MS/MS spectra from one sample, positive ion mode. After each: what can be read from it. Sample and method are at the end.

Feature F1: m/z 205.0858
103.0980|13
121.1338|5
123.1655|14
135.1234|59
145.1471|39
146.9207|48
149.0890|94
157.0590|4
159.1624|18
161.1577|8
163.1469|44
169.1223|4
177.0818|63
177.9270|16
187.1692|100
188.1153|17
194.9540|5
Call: Composition C12H13O3+; not identified further. This scan alone may not settle the call. Much of the strong signal is not assigned to this ion. RT 2044 s.

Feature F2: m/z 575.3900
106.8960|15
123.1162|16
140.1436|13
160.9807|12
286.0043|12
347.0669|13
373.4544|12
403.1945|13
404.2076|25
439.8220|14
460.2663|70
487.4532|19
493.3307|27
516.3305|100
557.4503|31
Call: Low-mass fragments fit 140.1436 C9H18N+, 123.1162 C9H15+. RT 2068 s.

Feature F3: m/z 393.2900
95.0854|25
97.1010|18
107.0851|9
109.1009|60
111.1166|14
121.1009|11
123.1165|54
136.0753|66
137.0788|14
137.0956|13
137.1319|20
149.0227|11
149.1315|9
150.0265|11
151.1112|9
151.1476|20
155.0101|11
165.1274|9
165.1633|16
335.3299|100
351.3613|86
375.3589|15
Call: Low-mass fragments fit 165.1633 C12H21+, 151.1476 C11H19+, 137.1319 C10H17+, 123.1165 C9H15+, 121.1009 C9H13+, 111.1166 C8H15+, 109.1009 C8H13+, 107.0851 C8H11+, 97.1010 C7H13+, 95.0854 C7H11+. RT 2085 s.

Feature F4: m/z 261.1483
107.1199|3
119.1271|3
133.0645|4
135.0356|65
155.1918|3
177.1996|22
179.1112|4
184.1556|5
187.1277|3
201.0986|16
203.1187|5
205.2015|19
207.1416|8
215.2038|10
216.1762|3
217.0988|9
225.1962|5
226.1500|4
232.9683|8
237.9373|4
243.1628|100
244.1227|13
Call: Composition C16H21O3+; not identified further. This scan alone may not settle the call. Much of the strong signal is not assigned to this ion. RT 2091 s.

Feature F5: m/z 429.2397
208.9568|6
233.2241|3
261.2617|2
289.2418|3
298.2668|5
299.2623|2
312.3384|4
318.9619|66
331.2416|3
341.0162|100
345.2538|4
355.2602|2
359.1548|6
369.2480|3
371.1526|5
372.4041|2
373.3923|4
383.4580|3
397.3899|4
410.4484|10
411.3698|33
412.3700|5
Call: Reads as siloxane background ion. This scan alone may not settle the call. (p = 0.93). RT 2095 s.

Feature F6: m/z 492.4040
95.0852|22 = C7H11+
97.1011|10 = C7H13+
105.8926|11
106.8963|10
109.1010|22 = C8H13+
111.0795|10 = C7H11O+
111.1175|8 = C8H15+
113.0600|9 = C6H9O2+
121.1015|12 = C9H13+
124.1202|9
126.0217|36
140.1066|10 = C8H14NO+
152.8511|8
166.9094|8
171.1374|28 = C10H19O2+
175.1107|13 = C12H15O+
197.9623|10
227.1996|100 = C14H27O2+
380.7097|8
382.4445|8
408.2222|13
443.1446|8
Call: Ion formula probably C30H54NO4+. This scan alone may not settle the call. (p = 0.67). RT 2101 s.

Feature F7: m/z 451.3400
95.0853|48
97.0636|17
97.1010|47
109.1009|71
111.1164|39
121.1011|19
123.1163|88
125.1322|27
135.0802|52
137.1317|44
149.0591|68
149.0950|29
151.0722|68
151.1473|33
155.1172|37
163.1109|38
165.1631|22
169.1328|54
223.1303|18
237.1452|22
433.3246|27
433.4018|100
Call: Low-mass fragments fit 165.1631 C12H21+, 125.1322 C9H17+, 123.1163 C9H15+, 121.1011 C9H13+, 111.1164 C8H15+, 109.1009 C8H13+, 97.1010 C7H13+, 95.0853 C7H11+. RT 2102 s.

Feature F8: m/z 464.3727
95.0853|17 = C7H11+
97.1015|10 = C7H13+
109.1010|27 = C8H13+
111.1166|13 = C8H15+
115.0757|8 = C6H11O2+
123.1167|41 = C9H15+
123.9806|8
137.1327|13 = C10H17+
151.1476|14 = C11H19+
166.9764|7
171.1377|48 = C10H19O2+
181.0837|11
184.0738|14 = C12H10NO+
205.2003|9
205.9678|8
378.1218|8
397.2162|8
419.1950|8
428.3807|11
445.4165|10
446.4043|43
464.3715|100 = precursor
Call: Ion formula probably C28H50NO4+. (p = 0.69). RT 2107 s.

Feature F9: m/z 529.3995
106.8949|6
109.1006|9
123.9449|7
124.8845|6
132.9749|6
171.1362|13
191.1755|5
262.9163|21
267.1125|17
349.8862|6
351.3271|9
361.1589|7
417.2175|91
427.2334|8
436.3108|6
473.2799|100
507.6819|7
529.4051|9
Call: Composition C32H53N2O4+; not identified further. This ion alone may not settle the call. Much of the strong signal is not assigned to this ion. RT 2123 s.

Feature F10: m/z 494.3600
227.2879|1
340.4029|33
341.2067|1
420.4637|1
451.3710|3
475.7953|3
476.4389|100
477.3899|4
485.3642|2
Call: Composition C25H53NO6P+; not identified further. This scan alone may not settle the call. Much of the strong signal is not assigned to this ion. RT 2126 s.

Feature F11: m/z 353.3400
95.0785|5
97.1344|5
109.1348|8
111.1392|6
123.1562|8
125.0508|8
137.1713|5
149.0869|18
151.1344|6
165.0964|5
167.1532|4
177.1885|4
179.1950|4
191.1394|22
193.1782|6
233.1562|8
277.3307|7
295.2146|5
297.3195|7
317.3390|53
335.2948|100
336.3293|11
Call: Composition C23H45O2+; not identified further. This scan alone may not settle the call. Much of the strong signal is not assigned to this ion. RT 2128 s.

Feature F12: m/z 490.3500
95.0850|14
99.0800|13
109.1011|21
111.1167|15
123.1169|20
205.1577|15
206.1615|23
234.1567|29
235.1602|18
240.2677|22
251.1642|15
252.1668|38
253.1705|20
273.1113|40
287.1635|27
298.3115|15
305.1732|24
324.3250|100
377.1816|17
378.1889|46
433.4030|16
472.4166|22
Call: Low-mass fragments fit 123.1169 C9H15+, 111.1167 C8H15+, 109.1011 C8H13+, 95.0850 C7H11+. RT 2131 s.

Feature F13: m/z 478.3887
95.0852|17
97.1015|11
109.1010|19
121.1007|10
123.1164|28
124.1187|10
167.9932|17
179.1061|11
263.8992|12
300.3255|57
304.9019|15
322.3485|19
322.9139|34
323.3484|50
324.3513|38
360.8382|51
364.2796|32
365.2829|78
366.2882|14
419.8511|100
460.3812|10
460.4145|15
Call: Ion formula probably C29H52NO4+. RT 2149 s.

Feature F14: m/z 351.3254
137.0803|4
151.1085|4
165.1003|7
179.1871|5
183.1407|6
193.1729|4
197.0986|6
207.1725|11 = C14H23O+
211.1757|6
221.2538|6
225.1597|7
239.1872|6
249.2302|8
253.2172|9 = C16H29O2+ (loss of C7H14)
263.3201|4
267.2854|10
281.2337|6
295.2904|6
305.3456|16
315.3073|10
321.3759|4
333.3151|100 = C23H41O+ (loss of H2O)
Call: Ion formula probably C23H43O2+. (p = 0.79). RT 2153 s.

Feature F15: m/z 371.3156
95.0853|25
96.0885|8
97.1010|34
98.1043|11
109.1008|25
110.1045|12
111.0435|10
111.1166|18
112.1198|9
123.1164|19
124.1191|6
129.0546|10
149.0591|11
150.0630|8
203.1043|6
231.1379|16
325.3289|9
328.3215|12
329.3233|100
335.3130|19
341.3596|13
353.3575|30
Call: Composition C22H43O4+; not identified further. This scan alone may not settle the call. RT 2158 s.

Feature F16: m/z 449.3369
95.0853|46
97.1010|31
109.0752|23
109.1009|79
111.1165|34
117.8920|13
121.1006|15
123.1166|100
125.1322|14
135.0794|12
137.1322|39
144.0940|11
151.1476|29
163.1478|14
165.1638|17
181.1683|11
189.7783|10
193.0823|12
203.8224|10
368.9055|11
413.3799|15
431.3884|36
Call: Low-mass fragments fit 165.1638 C12H21+, 163.1478 C12H19+, 151.1476 C11H19+, 137.1322 C10H17+, 125.1322 C9H17+, 123.1166 C9H15+, 121.1006 C9H13+, 111.1165 C8H15+, 109.1009 C8H13+, 97.1010 C7H13+, 95.0853 C7H11+. Ranked ion formulas (unconfirmed): C26H45N2O4+, score 0.38. RT 2162 s.

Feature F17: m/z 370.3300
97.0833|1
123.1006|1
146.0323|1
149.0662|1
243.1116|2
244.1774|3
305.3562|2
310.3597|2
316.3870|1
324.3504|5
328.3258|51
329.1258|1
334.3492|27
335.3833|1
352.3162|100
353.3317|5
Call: Ion formula probably C22H44NO3+. This scan alone may not settle the call. RT 2164 s.

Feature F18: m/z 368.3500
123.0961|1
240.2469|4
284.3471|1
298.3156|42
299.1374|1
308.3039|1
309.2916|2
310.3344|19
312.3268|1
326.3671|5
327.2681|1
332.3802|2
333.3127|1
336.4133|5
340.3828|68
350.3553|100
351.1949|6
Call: Composition C23H46NO2+; not identified further. This scan alone may not settle the call. Much of the strong signal is not assigned to this ion. RT 2168 s.

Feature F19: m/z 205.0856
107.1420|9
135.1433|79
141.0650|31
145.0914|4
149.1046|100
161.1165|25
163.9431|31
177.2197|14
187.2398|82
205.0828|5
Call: Composition C12H13O3+; not identified further. This scan alone may not settle the call. Much of the strong signal is not assigned to this ion. RT 2173 s.

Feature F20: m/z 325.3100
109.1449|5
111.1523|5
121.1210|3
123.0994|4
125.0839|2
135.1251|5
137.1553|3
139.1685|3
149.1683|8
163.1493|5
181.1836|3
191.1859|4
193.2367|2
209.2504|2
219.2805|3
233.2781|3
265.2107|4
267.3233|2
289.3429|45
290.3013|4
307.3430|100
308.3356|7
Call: Composition C21H41O2+; not identified further. This scan alone may not settle the call. Much of the strong signal is not assigned to this ion. RT 2175 s.

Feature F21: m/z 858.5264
106.8948|7
184.0729|51
207.9976|60 = C3H8NNaO6P+
254.9565|5
390.7225|5
422.2068|5
487.2208|11
510.1978|6
524.3143|5
651.5358|9
673.5135|19
713.1958|5
771.4879|100
Call: Ion formula probably C46H78NNaO10P+. Class: Glycerophospholipids. (p = 0.80). RT 2182 s.

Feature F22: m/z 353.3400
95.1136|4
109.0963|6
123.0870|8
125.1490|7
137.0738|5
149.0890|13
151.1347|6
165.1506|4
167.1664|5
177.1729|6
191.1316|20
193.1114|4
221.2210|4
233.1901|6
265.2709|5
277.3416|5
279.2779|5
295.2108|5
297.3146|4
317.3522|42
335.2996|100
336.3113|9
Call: Composition C23H45O2+; not identified further. This scan alone may not settle the call. Much of the strong signal is not assigned to this ion. RT 2190 s.

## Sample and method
Sample origin: Homo sapiens
Acquired on: LTQ Orbitrap Velos
Material: primary lung fibroblasts
Method: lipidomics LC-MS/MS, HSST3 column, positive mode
Time: 12 h
Treatment: mock infection (control)
Project: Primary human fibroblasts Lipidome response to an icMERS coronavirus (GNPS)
